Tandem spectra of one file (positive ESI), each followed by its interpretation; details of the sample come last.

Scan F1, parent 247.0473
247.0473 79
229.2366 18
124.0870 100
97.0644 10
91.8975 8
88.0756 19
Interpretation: Ion formula C13H8N2NaO2+; adduct and structure open. Another ion of the same compound would help confirm this. Elutes at 200 s.

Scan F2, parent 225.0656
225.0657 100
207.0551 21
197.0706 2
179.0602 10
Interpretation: [M+H]+ of C13H8N2O2, probably phenazine-1-carboxylic acid, O=C(O)c1cccc2nc3ccccc3nc12. Confidence 0.90. Elutes at 198 s.
Structure candidates for C13H8N2O2 [M+H]+, most likely first: phenazine-1-carboxylic acid, O=C(O)c1cccc2nc3ccccc3nc12 (90%) | not listed (10%)

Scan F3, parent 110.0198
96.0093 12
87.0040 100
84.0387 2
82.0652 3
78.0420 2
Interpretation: Probably not a sample metabolite as such: magnesium adduct ion, MgC2H4N3O+. This scan alone may not settle the call. Confidence 0.90. Elutes at 203 s.

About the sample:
Organism: Homo sapiens
Acquired on: Q Exactive
Material: tooth powder
Clinical group: no disease reported
Method: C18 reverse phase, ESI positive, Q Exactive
Extract: methanol-water (1:1)
Project: phase2 1000 teeth
MassIVE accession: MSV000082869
